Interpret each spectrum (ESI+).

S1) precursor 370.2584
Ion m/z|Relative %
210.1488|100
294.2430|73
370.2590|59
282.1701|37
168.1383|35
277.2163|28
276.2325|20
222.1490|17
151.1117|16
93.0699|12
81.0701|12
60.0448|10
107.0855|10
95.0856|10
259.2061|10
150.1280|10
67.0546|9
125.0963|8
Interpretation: Tentative composition C20H36NO5+. A better scan would help confirm this. Estimated probability 0.70. Observed at 5.9 min.
Assigned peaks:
- m/z 60.0448 C2H6NO+
- m/z 67.0546 C5H7+
- m/z 81.0701 C6H9+
- m/z 93.0699 C7H9+
- m/z 95.0856 C7H11+
- m/z 107.0855 C8H11+
- m/z 125.0963 C8H13O+
- m/z 150.1280 C10H16N+
- m/z 151.1117 C10H15O+
- m/z 168.1383 C10H18NO+
- m/z 210.1488 C12H20NO2+
- m/z 222.1490 C13H20NO2+
- m/z 259.2061 C18H27O+
- m/z 276.2325 C18H30NO+ (loss of C2H6O4)
- m/z 277.2163 C18H29O2+ (loss of C2H7NO3)
- m/z 282.1701 C15H24NO4+ (loss of C5H12O)
- m/z 294.2430 C18H32NO2+ (loss of C2H4O3)
- m/z 370.2590 precursor

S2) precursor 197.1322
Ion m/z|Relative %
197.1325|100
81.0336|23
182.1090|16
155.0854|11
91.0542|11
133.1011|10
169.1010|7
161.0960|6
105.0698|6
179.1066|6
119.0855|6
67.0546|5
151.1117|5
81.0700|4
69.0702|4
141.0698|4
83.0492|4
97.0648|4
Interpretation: The ion is C15H17+. Estimated probability 0.99. Observed at 5.9 min.
Assigned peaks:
- m/z 67.0546 C5H7+
- m/z 69.0702 C5H9+
- m/z 81.0700 C6H9+
- m/z 91.0542 C7H7+
- m/z 105.0698 C8H9+ (loss of C7H8)
- m/z 119.0855 C9H11+ (loss of C6H6)
- m/z 133.1011 C10H13+ (loss of C5H4)
- m/z 141.0698 C11H9+ (loss of C4H8)
- m/z 155.0854 C12H11+ (loss of C3H6)
- m/z 169.1010 C13H13+ (loss of C2H4)
- m/z 182.1090 C14H14+•
- m/z 197.1325 precursor

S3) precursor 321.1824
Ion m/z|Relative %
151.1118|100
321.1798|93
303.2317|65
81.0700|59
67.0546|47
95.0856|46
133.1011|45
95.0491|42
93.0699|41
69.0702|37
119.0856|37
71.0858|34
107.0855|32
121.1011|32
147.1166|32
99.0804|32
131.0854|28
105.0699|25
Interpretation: Fragments with one fitting formula: 151.1118 C10H15O+, 147.1166 C11H15+, 133.1011 C10H13+, 131.0854 C10H11+, 119.0856 C9H11+, 107.0855 C8H11+, 105.0699 C8H9+, 99.0804 C6H11O+, 95.0856 C7H11+, 95.0491 C6H7O+, 93.0699 C7H9+, 81.0700 C6H9+, 71.0858 C5H11+, 69.0702 C5H9+, 67.0546 C5H7+. Observed at 6.0 min.

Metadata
Source given for the study: environmental samples
MS platform: Q Exactive
Method: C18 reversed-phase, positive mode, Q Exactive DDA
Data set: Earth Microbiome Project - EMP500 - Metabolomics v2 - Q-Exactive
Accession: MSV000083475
